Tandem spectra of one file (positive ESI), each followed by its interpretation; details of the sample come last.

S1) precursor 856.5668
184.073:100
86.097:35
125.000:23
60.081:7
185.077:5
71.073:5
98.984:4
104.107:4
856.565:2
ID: Fragments with one fitting formula: 86.097 C5H12N+, 60.081 C3H10N+. Retention time: 203 s.

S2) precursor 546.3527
104.107:100 C5H14NO+
487.279:29 C23H45NaO7P+
546.350:24 C26H54NNaO7P+ precursor
86.097:23 C5H12N+
146.982:12 C2H5NaO4P+
184.073:9
488.282:7
341.305:6 C21H41O3+
57.071:5 C4H9+
60.081:5 C3H10N+
105.110:5
71.074:4
62.061:3
71.086:3
81.070:3
95.086:3
67.055:3
133.101:2
ID: Likely formula C26H54NO7P ([M+Na]+, ion C26H54NNaO7P+). Likely class: Glycerophospholipids. Confidence 0.98. Retention time: 196 s.

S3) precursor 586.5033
104.107:100 C5H14NO+
60.045:67 C2H6NO+
529.362:49
86.097:29 C5H12N+
108.081:21 C7H10N+
81.070:16 C6H9+
278.247:15
67.055:12 C5H7+
95.086:10 C7H11+
146.982:10
69.070:9 C5H9+
299.139:9
57.071:9 C4H9+
380.315:9
55.055:9 C4H7+
79.055:8 C6H7+
184.073:8
314.268:7 C18H36NO3+
568.489:7
83.086:7 C6H11+
93.070:6 C7H9+
109.101:6 C8H13+
60.081:6 C3H10N+
296.258:6 C18H34NO2+
91.055:6 C7H7+
550.484:5 C34H64NO4+
71.073:5
97.101:5 C7H13+
ID: Ion formula probably C34H68NO6+. Confidence 0.69. Retention time: 202 s.

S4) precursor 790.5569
184.073:100 C5H15NO4P+
86.097:31 C5H12N+
125.000:22 C2H6O4P+
185.077:7
60.081:6 C3H10N+
71.074:4
98.984:3
104.107:3
ID: Tentatively the lipid PC 34:2;O2 (C42H80NO10P, [M+H]+). Confidence 0.64. Retention time: 197 s.

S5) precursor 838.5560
184.073:100
86.097:36 C5H12N+
125.000:22
60.081:6 C3H10N+
185.077:5
71.073:4
98.984:4
104.107:3
ID: Ion formula probably C44H82NNaO10P+. Another ion of the same compound would help confirm this. Confidence 0.79. Retention time: 199 s.

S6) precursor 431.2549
169.026:100 C4H10O5P+
113.000:95 CH6O4P+
95.086:12 C7H11+
81.070:12 C6H9+
67.055:10 C5H7+
263.236:7 C18H31O+
57.034:5 C3H5O+
109.101:5 C8H13+
170.029:4
69.070:4
120.081:4
93.070:4
55.055:3
245.226:3
79.055:3
121.101:3
91.055:2
107.086:2
105.070:2
57.071:2
133.101:2
166.086:2
ID: Ion formula probably C22H40O6P+. Another ion of the same compound would help confirm this. Confidence 0.87. Retention time: 201 s.

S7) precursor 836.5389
184.073:100 C5H15NO4P+
86.097:40 C5H12N+
125.000:22 C2H6O4P+
60.081:6 C3H10N+
71.073:5
146.982:5
185.077:5
98.984:4
104.107:2
776.589:2
777.463:2
ID: Likely formula C46H78NO10P ([M+H]+, ion C46H79NO10P+). This scan alone may not settle the call. Confidence 0.84. Retention time: 204 s.

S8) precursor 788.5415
184.073:100 C5H15NO4P+
86.097:30 C5H12N+
125.000:21 C2H6O4P+
60.081:6 C3H10N+
185.077:5
98.984:4
71.073:3
104.107:2
ID: Likely the lipid PS 36:2 (C42H78NO10P, [M+H]+). Confidence 0.85. Retention time: 201 s.

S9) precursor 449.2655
113.000:100 CH6O4P+
169.026:97 C4H10O5P+
337.273:58 C21H37O3+
95.086:44 C7H11+
81.070:42 C6H9+
67.055:37 C5H7+
98.984:30 H4O4P+
155.010:25 C3H8O5P+
57.034:22 C3H5O+
449.265:22 C22H42O7P+ precursor
69.070:21 C5H9+
55.055:19 C4H7+
57.071:17 C4H9+
183.041:16 C5H12O5P+
338.276:16
109.101:15 C8H13+
137.000:15 C3H6O4P+
83.086:14 C6H11+
93.070:13 C7H9+
79.055:11 C6H7+
71.086:11 C5H11+
313.273:11 C19H37O3+
263.237:10 C18H31O+
126.022:9
107.086:8 C8H11+
91.055:8 C7H7+
123.117:6 C9H15+
187.037:6 C4H12O6P+
ID: Likely formula C22H41O7P ([M+H]+, ion C22H42O7P+). Confidence 0.89. Retention time: 200 s.
Possible structures for C22H41O7P [M+H]+ (probability): CCCCCC=CCC=CCCCCCCCC(=O)OCC(O)COP(=O)(O)OC 0.50; CCCCCC=CCC=CCCCCCCCC(=O)OC(CO)COP(=O)(O)OC (in silico) 0.04; not listed 0.46

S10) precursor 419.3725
155.010:100
98.984:63
57.071:54 C4H9+
57.034:48 C3H5O+
75.045:46 C3H7O2+
71.086:40 C5H11+
183.041:25
85.102:24 C6H13+
95.086:21 C7H11+
81.070:18 C6H9+
131.070:15 C6H11O3+
149.081:12 C6H13O4+
67.055:12 C5H7+
83.086:12 C6H11+
109.101:12 C8H13+
69.070:12 C5H9+
97.101:10 C7H13+
59.050:9 C3H7O+
167.091:8 C6H15O5+
55.055:8 C4H7+
133.086:7
87.044:7 C4H7O2+
123.117:7 C9H15+
267.268:6
93.055:5 C3H9O3+
115.075:5 C6H11O2+
111.117:5 C8H15+
119.070:4 C5H11O3+
ID: Ion formula probably C24H51O5+. The call may need more than this one scan. Confidence 0.53. Retention time: 202 s.
Possible structures for C24H50O5 [M+H]+ (probability): 2-[2-[2-(2-hexadecoxyethoxy)ethoxy]ethoxy]ethanol, CCCCCCCCCCCCCCCCOCCOCCOCCOCCO 0.33; not listed 0.67

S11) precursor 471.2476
471.247:100 C22H41NaO7P+ precursor
134.982:23 CH5NaO4P+
81.070:12 C6H9+
67.055:12 C5H7+
95.086:9 C7H11+
337.273:6
69.071:6 C5H9+
469.288:5
93.070:5 C7H9+
55.055:4 C4H7+
113.000:4
79.055:4 C6H7+
98.984:3
155.010:3
209.019:3 C4H11NaO6P+
109.102:3 C8H13+
57.034:3 C3H5O+
57.071:3 C4H9+
83.086:3 C6H11+
107.086:3 C8H11+
91.055:2 C7H7+
361.272:2 C21H38NaO3+
105.070:2 C8H9+
287.235:2 C18H32NaO+
119.086:2 C9H11+
359.255:2 C21H36NaO3+
343.222:2
121.101:2 C9H13+
ID: [M+Na]+ of C22H41O7P; a weak lead is CCCCCC=CCC=CCCCCCCCC(=O)OCC(O)COP(=O)(O)OC or something close to it. Likely class: Glycerophospholipids. Confidence 0.54. Retention time: 201 s.
Possible structures for C22H41O7P [M+Na]+ (probability): CCCCCC=CCC=CCCCCCCCC(=O)OCC(O)COP(=O)(O)OC 0.54; CCCCCC=CCC=CCCCCCCCC(=O)OC(CO)COP(=O)(O)OC (in silico) 0.04; not listed 0.42

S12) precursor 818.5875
184.073:100 C5H15NO4P+
86.097:31 C5H12N+
125.000:22 C2H6O4P+
185.077:8
60.081:6 C3H10N+
71.073:4
104.107:3
98.984:3
87.100:2
186.078:2
ID: Tentatively the lipid PC 36:2;O2 (C44H84NO10P, [M+H]+). Confidence 0.68. Retention time: 204 s.

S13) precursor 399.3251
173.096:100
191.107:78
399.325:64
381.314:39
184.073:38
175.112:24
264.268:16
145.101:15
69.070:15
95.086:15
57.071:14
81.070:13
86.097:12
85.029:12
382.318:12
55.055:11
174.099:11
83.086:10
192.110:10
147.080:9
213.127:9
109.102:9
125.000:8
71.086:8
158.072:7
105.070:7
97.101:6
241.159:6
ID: Fragments with one fitting formula: 145.101 C11H13+, 109.102 C8H13+, 105.070 C8H9+, 97.101 C7H13+, 95.086 C7H11+, 86.097 C5H12N+, 85.029 C4H5O2+, 83.086 C6H11+, 81.070 C6H9+, 71.086 C5H11+, 69.070 C5H9+, 57.071 C4H9+, 55.055 C4H7+. Retention time: 200 s.

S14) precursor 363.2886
363.288:100 C23H39O3+ precursor
179.143:44 C12H19O+
123.080:42 C8H11O+
81.070:17 C6H9+
95.086:14 C7H11+
109.065:13 C7H9O+
69.070:12 C5H9+
67.055:9 C5H7+
157.101:7 C12H13+
109.101:7 C8H13+
55.055:7 C4H7+
93.070:7 C7H9+
107.086:7 C8H11+
119.086:6 C9H11+
57.071:5 C4H9+
105.070:5 C8H9+
83.086:5 C6H11+
180.146:5
79.055:4 C6H7+
307.225:4
71.086:4 C5H11+
159.117:4 C12H15+
121.101:4 C9H13+
135.080:4 C9H11O+
124.084:4
331.263:4 C22H35O2+
91.055:4 C7H7+
137.096:3 C9H13O+
ID: [M+H]+ of C23H38O3; a weak lead is methyl 11-(3,4-dimethyl-5-pentylfuran-2-yl)undec-10-enoate, CCCCCc1oc(C=CCCCCCCCCC(=O)OC)c(C)c1C or something close to it. Confidence 0.56. Retention time: 199 s.
Possible structures for C23H38O3 [M+H]+ (probability): methyl 11-(3,4-dimethyl-5-pentylfuran-2-yl)undec-10-enoate, CCCCCc1oc(C=CCCCCCCCCC(=O)OC)c(C)c1C 0.56; not listed 0.44

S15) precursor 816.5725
184.073:100 C5H15NO4P+
86.097:29 C5H12N+
125.000:21 C2H6O4P+
185.077:10
60.081:6 C3H10N+
71.073:3
98.984:3
87.100:3
104.107:3
ID: Ion formula probably C44H83NO10P+. Confidence 0.81. Retention time: 200 s.

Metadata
Species: Mus musculus
Mass spectrometer: Q Exactive Plus
Study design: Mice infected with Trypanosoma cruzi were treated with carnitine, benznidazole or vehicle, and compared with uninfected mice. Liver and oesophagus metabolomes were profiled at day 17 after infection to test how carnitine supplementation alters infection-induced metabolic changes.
This injection: time: 17 days after infection; material: oesophagus; treatment: infected, carnitine; strain: C3H/HeJ; health: acute Chagas disease; method: C8 column, positive mode, Q Exactive Plus
Project: carnitine treatment, acute stage Chagas disease, liver and oesophagus, positive mode
Repository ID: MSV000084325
